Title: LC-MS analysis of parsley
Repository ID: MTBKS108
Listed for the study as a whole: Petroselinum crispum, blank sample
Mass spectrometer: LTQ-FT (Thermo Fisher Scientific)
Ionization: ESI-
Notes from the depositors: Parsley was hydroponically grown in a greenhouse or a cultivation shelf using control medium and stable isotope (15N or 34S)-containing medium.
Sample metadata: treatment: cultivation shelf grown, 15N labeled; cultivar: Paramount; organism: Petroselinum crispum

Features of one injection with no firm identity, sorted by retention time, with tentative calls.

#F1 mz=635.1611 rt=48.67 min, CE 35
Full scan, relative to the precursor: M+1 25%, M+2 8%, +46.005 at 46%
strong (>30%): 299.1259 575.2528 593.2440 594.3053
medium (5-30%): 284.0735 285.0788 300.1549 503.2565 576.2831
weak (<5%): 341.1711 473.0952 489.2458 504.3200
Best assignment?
Tentative composition C29H31O16-. This scan alone may not settle the call. Much of the strong signal is not assigned to this ion.

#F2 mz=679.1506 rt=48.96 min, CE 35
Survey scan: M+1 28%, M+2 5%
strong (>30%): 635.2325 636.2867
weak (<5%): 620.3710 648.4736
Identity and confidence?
Composition C30H31O18-; not identified further. This scan alone may not settle the call. Much of the strong signal is not assigned to this ion.

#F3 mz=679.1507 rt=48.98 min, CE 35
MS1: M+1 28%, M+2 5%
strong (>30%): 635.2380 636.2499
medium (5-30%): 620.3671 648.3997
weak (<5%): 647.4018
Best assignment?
Composition C30H31O18-; not identified further. This scan alone may not settle the call. Much of the strong signal is not assigned to this ion.

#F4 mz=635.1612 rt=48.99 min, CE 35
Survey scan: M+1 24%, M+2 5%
strong (>30%): 299.0917 [C17H15O5-] 575.3044 593.2005
medium (5-30%): 284.0622 473.1587
weak (<5%): 341.0804
Annotation?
Tentative composition C29H31O16-.

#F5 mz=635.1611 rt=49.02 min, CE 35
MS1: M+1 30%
strong (>30%): 299.0998 [C10H19O10-] 575.3178 593.2250
medium (5-30%): 284.1422 [C18H20O3-•] 473.1550
weak (<5%): 341.1007
Which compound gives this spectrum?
Tentative composition C29H31O16-. This scan alone may not settle the call.

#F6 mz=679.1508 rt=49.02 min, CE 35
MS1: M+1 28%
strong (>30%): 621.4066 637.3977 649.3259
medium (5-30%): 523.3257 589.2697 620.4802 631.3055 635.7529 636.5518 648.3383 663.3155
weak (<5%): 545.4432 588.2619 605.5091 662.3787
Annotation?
Composition C30H31O18-; not identified further. This scan alone may not settle the call. Much of the strong signal is not assigned to this ion.

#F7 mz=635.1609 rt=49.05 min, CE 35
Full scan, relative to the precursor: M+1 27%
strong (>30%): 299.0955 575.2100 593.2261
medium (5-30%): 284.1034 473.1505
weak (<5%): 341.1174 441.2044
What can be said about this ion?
Tentative composition C29H31O16-. This scan alone may not settle the call.

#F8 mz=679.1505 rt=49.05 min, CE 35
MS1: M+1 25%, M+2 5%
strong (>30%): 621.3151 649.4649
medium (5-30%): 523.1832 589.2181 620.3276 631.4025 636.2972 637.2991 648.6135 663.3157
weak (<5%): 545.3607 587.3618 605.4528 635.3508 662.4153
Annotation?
Composition C30H31O18-; not identified further. This scan alone may not settle the call. Much of the strong signal is not assigned to this ion.

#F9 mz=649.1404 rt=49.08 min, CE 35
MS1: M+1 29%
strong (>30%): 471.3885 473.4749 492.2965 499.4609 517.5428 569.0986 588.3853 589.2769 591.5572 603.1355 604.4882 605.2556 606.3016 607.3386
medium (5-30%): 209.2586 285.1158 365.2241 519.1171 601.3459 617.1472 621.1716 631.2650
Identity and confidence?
Tentative composition C29H29O17-. Much of the strong signal is not assigned to this ion.

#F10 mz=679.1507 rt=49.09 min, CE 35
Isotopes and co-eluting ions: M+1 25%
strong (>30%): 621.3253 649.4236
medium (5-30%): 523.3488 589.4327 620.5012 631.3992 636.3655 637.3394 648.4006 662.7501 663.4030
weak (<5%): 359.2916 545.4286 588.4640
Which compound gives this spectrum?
Composition C30H31O18-; not identified further. This scan alone may not settle the call. Much of the strong signal is not assigned to this ion.

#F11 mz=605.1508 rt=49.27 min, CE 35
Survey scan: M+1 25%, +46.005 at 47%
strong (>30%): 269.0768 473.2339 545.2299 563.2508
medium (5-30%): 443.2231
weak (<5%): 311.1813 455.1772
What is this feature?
Tentative composition C28H29O15-. This scan alone may not settle the call. Much of the strong signal is not assigned to this ion.

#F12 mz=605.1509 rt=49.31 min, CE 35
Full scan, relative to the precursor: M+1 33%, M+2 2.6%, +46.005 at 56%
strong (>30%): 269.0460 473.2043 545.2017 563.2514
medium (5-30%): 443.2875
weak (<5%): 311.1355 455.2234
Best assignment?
Tentative composition C28H29O15-. Much of the strong signal is not assigned to this ion.

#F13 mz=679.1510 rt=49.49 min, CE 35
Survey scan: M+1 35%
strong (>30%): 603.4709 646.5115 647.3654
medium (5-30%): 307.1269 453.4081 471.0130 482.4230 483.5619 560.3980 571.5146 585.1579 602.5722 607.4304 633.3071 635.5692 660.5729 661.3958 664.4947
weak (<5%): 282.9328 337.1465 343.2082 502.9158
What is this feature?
Tentative composition C30H31O18-. Much of the strong signal is not assigned to this ion.

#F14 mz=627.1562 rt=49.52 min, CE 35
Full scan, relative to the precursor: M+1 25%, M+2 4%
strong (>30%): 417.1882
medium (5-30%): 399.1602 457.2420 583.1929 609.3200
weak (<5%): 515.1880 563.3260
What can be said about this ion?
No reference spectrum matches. Candidate ion formulas, none certain: C19H37N2O17P2-, score 0.10.

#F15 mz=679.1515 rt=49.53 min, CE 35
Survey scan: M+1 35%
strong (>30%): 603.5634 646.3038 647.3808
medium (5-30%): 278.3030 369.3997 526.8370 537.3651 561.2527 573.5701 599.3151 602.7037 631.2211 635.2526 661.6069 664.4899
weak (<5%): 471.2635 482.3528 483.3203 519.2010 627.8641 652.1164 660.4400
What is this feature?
Tentative composition C30H31O18-. Much of the strong signal is not assigned to this ion.

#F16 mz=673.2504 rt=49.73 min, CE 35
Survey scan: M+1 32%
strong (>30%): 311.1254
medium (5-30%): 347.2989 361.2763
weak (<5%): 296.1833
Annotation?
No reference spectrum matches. Candidate ion formulas, none certain: C26H47N2O14P2-, score 0.12.

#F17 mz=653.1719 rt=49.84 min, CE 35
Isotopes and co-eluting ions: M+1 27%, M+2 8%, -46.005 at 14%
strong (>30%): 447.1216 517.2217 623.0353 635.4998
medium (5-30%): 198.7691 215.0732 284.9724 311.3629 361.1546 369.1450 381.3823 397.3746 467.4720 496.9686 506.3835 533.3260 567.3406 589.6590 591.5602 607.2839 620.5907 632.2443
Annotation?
Tentative composition C29H33O17-. Much of the strong signal is not assigned to this ion.

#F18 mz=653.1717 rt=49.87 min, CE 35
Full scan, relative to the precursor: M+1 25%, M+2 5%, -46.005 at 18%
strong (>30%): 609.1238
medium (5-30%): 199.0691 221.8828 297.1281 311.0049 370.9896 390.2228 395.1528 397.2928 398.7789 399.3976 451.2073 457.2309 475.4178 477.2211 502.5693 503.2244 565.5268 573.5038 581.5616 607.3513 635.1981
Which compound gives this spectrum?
Tentative composition C29H33O17-. This scan alone may not settle the call. Much of the strong signal is not assigned to this ion.

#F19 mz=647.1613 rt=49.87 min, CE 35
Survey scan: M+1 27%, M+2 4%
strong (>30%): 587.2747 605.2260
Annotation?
Composition C30H31O16-; not identified further. This scan alone may not settle the call. Much of the strong signal is not assigned to this ion.

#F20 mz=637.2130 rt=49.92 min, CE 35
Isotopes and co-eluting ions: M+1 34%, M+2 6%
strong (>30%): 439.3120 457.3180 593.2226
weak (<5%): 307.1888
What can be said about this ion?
Tentative composition C30H37O15-. Much of the strong signal is not assigned to this ion.

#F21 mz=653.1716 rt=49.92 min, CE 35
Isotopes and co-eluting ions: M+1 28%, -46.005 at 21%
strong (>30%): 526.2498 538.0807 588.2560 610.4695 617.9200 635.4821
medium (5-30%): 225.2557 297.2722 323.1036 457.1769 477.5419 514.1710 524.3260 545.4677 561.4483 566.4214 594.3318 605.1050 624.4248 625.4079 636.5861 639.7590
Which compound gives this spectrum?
Composition C29H33O17-; not identified further. Much of the strong signal is not assigned to this ion.

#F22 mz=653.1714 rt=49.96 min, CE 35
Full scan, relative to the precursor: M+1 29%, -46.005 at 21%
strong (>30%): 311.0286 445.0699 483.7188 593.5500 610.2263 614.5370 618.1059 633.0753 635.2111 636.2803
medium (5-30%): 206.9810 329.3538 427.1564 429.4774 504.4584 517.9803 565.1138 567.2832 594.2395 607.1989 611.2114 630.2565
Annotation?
Tentative composition C29H33O17-. Much of the strong signal is not assigned to this ion.
